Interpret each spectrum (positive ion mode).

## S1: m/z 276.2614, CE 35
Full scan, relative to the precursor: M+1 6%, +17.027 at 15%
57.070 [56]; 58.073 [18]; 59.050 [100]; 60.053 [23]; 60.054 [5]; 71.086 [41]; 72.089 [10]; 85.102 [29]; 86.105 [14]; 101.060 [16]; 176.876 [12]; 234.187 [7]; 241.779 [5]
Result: C16H35O3+; most likely C16H34O3 as [M+H]+. No structure assigned. What was isolated is the M+1 isotope of that ion. Estimated probability 0.91. Eluted at 10.4 min.

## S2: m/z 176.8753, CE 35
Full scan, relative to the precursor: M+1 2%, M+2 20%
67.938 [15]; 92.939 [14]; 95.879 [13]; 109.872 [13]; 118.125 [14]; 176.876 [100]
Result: Likely inorganic or metal-containing ion. Estimated probability 0.65. Eluted at 10.4 min.

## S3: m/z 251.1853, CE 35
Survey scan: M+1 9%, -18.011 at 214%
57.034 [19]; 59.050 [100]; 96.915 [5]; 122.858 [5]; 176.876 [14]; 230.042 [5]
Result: Tentatively Tetrapropylene glycol, CC(O)COC(C)COC(C)COC(C)CO (C12H26O5, [M+H]+). Class: Organooxygen compounds. Estimated probability 0.53. Eluted at 10.4 min.
Ranked candidates for C12H26O5 [M+H]+: Tetrapropylene glycol, CC(O)COC(C)COC(C)COC(C)CO 53%; CC(O)COC(C)COCC(C)OCC(C)O 6%; 1-[2-[2-(2-hydroxypropoxy)propoxy]propoxy]propan-2-ol, CC(O)COCC(C)OCC(C)OCC(C)O 5%; CC(O)COCC(C)OC(C)COCC(C)O 5%; 3-[3-[3-(3-hydroxypropoxy)propoxy]propoxy]propan-1-ol, OCCCOCCCOCCCOCCCO 5%; none of these 26%
Peak formulas, by exact mass: m/z 59.050 C3H7O+; m/z 57.034 C3H5O+

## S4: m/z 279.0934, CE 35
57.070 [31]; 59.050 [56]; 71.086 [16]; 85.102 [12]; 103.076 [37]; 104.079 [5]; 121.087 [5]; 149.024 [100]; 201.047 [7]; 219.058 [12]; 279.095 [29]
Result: Tentative composition C18H16OP+. Some main peaks are unassigned, so the spectrum may be mixed. The spectrum may be mixed. Eluted at 10.4 min.

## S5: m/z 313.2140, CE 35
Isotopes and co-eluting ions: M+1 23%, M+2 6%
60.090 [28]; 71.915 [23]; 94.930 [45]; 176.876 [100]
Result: The ion is C16H34KO3+. Another ion of the same compound would help confirm this. Some main peaks are unassigned, so the spectrum may be mixed. Eluted at 10.4 min.

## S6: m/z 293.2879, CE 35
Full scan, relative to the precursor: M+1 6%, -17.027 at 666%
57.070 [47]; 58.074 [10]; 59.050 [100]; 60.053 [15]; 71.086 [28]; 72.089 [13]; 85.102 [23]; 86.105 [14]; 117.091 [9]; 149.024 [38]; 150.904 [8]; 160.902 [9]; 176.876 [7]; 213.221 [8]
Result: C16H38NO3+; most likely C16H34O3 as [M+NH4]+. No structure assigned. What was isolated is the M+1 isotope of that ion. Estimated probability 0.89. Eluted at 10.4 min.

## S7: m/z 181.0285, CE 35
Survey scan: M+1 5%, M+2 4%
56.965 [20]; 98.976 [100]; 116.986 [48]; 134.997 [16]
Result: Likely inorganic or metal-containing ion. Estimated probability 0.80. Eluted at 10.4 min.

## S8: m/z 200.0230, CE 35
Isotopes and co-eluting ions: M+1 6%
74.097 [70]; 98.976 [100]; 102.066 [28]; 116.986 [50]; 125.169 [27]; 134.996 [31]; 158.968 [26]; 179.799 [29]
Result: Likely inorganic or metal-containing ion. This scan alone may not settle the call. Estimated probability 0.78. Eluted at 10.4 min.

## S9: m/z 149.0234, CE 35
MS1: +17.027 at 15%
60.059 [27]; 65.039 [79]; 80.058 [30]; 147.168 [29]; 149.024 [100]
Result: The ion is C8H5O3+. Eluted at 10.4 min.

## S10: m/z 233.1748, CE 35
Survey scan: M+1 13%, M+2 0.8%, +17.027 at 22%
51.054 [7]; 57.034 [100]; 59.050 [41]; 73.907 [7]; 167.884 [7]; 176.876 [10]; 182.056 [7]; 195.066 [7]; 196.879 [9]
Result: The ion is C12H25O4+. This scan alone may not settle the call. Estimated probability 0.97. Eluted at 10.4 min.
Peak formulas, by exact mass: m/z 59.050 C3H7O+; m/z 57.034 C3H5O+

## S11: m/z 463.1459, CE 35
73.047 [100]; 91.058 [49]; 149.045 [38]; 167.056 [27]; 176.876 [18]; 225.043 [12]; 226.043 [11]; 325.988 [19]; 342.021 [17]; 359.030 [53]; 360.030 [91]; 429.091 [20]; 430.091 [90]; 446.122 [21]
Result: Likely siloxane background ion. Estimated probability 0.95. Eluted at 10.4 min.

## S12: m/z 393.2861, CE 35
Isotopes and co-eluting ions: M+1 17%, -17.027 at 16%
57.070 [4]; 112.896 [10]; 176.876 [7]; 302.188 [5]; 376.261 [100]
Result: Tentatively CC(C)(C)C(=O)Nc1cc(NC(=O)C(C)(C)C)cc(NC(=O)C(C)(C)C)c1 (C21H33N3O3, [M+NH4]+). This scan alone may not settle the call. Estimated probability 0.55. Eluted at 10.4 min.
Ranked candidates for C21H33N3O3 [M+NH4]+: CC(C)(C)C(=O)Nc1cc(NC(=O)C(C)(C)C)cc(NC(=O)C(C)(C)C)c1 55%; none of these 45%
Peak formulas, by exact mass: m/z 376.261 C21H34N3O3+ (NH3 lost); m/z 57.070 C4H9+

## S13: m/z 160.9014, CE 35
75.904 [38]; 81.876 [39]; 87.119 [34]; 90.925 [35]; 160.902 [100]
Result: Likely inorganic or metal-containing ion. Estimated probability 0.65. Eluted at 10.5 min.

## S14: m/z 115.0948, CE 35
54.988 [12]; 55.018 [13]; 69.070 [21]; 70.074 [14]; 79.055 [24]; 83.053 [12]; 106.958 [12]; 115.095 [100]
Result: The ion is C6H12NO+. What was isolated is the M+1 isotope of that ion. Estimated probability 0.98. The spectrum may be mixed. Eluted at 10.5 min.

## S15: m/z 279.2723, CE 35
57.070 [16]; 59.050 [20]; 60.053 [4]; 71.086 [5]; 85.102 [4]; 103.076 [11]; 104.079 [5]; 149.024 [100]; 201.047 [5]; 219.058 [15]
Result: The ion is C15H36NO3+. What was isolated is the M+1 isotope of that ion. The spectrum may be mixed. Eluted at 10.5 min.

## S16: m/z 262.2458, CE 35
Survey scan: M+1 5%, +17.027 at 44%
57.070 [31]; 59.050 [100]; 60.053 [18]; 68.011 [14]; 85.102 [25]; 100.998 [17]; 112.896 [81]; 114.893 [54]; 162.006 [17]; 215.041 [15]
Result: The ion is C15H33O3+. What was isolated is the M+1 isotope of that ion. Eluted at 10.5 min.

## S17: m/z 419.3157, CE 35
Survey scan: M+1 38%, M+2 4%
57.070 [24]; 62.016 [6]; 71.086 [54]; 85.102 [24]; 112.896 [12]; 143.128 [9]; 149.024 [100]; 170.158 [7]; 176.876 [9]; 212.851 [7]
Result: Formula candidates: C26H43O4+ (67% of fragment height). Under C26H43O4+: peaks explained: 149.024 C8H5O3+, 85.102 C6H13+, 71.086 C5H11+, 57.070 C4H9+. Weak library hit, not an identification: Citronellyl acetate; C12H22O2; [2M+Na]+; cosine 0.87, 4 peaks. Eluted at 10.5 min.

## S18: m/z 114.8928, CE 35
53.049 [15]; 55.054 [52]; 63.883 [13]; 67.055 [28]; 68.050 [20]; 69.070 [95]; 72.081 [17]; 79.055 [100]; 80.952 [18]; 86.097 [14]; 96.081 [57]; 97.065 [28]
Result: Unknown. The spectrum may be mixed. Eluted at 10.5 min.

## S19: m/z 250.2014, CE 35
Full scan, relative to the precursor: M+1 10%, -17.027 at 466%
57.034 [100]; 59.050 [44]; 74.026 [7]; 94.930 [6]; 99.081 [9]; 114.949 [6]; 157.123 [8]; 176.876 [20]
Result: Tentative composition C12H28NO4+. Estimated probability 0.67. Eluted at 10.5 min.
Ranked candidates for C12H24O4 [M+NH4]+: C=CCOCC(C)OCC(C)OCC(C)O 31%; 2-[2-(2-prop-2-enoxypropoxy)propoxy]propan-1-ol, C=CCOC(C)COC(C)COC(C)CO 5%; none of these 64%
Peak formulas, by exact mass: m/z 157.123 C9H17O2+ (C3H11NO2 lost); m/z 99.081 C6H11O+; m/z 59.050 C3H7O+; m/z 57.034 C3H5O+

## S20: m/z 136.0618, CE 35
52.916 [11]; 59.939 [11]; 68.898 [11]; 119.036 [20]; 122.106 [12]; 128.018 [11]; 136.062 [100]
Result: The ion is C5H6N5+. Eluted at 10.5 min.

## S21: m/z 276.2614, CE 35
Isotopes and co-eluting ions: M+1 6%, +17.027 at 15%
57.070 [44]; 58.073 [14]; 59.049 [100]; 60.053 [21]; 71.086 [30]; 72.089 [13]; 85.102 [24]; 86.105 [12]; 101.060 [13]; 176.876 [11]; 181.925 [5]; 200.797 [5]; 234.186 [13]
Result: C16H35O3+; most likely C16H34O3 as [M+H]+. No structure assigned. What was isolated is the M+1 isotope of that ion. Estimated probability 0.91. Eluted at 10.5 min.

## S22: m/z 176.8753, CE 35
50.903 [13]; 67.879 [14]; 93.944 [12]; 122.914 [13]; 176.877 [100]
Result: Likely inorganic or metal-containing ion. Estimated probability 0.65. Eluted at 10.5 min.

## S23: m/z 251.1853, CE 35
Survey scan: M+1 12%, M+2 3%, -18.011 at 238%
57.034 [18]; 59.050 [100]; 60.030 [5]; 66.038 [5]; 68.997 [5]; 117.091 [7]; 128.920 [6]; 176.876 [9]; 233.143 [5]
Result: Tentatively Tetrapropylene glycol, CC(O)COC(C)COC(C)COC(C)CO (C12H26O5, [M+H]+). Estimated probability 0.53. Eluted at 10.5 min.
Ranked candidates for C12H26O5 [M+H]+: Tetrapropylene glycol, CC(O)COC(C)COC(C)COC(C)CO 53%; CC(O)COC(C)COCC(C)OCC(C)O 6%; 1-[2-[2-(2-hydroxypropoxy)propoxy]propoxy]propan-2-ol, CC(O)COCC(C)OCC(C)OCC(C)O 5%; CC(O)COCC(C)OC(C)COCC(C)O 5%; 3-[3-[3-(3-hydroxypropoxy)propoxy]propoxy]propan-1-ol, OCCCOCCCOCCCOCCCO 5%; none of these 26%
Peak formulas, by exact mass: m/z 117.091 C6H13O2+; m/z 68.997 C3HO2+; m/z 59.050 C3H7O+; m/z 57.034 C3H5O+

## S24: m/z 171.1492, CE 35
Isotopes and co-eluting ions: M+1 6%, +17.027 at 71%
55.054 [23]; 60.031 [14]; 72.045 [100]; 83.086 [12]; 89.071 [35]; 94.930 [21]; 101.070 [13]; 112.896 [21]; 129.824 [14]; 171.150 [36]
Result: Tentatively 3-Cyclohexyl-1,1-dimethylurea, CN(C)C(=O)NC1CCCCC1 (C9H18N2O, [M+H]+). Estimated probability 0.60. Eluted at 10.5 min.
Ranked candidates for C9H18N2O [M+H]+: 3-Cyclohexyl-1,1-dimethylurea, CN(C)C(=O)NC1CCCCC1 60%; N,N,4,4,6-pentamethyl-5,6-dihydro-1,3-oxazin-2-amine, CC1CC(C)(C)N=C(N(C)C)O1 5%; none of these 35%
Peak formulas, by exact mass: m/z 171.150 C9H19N2O+ precursor; m/z 89.071 C3H9N2O+ (C6H10 lost); m/z 83.086 C6H11+ (C3H8N2O lost); m/z 72.045 C3H6NO+ (C6H13N lost); m/z 55.054 C4H7+

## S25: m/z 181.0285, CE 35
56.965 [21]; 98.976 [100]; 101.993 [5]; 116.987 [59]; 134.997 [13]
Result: Likely inorganic or metal-containing ion. Estimated probability 0.80. Eluted at 10.5 min.

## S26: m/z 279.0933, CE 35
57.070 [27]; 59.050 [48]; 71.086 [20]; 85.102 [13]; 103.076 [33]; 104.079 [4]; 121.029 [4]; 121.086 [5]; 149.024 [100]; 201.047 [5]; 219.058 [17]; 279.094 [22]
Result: Tentative composition C18H16OP+. Some main peaks are unassigned, so the spectrum may be mixed. The spectrum may be mixed. Eluted at 10.5 min.

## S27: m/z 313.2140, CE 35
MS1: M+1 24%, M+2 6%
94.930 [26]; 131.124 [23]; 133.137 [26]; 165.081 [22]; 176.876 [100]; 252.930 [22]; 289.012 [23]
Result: The ion is C16H34KO3+. Another ion of the same compound would help confirm this. Some main peaks are unassigned, so the spectrum may be mixed. Eluted at 10.5 min.

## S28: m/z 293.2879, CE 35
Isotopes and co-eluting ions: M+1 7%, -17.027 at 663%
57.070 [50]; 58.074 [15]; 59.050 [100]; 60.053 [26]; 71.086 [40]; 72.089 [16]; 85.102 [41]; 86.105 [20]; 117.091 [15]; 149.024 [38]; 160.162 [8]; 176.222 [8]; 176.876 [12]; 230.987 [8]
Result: C16H38NO3+; most likely C16H34O3 as [M+NH4]+. No structure assigned. What was isolated is the M+1 isotope of that ion. Estimated probability 0.89. Eluted at 10.5 min.

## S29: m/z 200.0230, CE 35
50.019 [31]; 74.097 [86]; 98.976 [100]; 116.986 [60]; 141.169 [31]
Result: Likely inorganic or metal-containing ion. This scan alone may not settle the call. Estimated probability 0.78. Eluted at 10.5 min.

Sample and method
Sample origin: Vibrio cholerae
Instrument: Thermo Fusion Orbitrap
Study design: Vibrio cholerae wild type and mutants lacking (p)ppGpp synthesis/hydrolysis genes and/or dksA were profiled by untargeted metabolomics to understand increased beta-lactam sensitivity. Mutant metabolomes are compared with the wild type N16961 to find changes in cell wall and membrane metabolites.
Run details: strain: N16961 background; method: hilic pos; material: bacterial cells; factor: mutanat; sample source: Bacterial origin
Study: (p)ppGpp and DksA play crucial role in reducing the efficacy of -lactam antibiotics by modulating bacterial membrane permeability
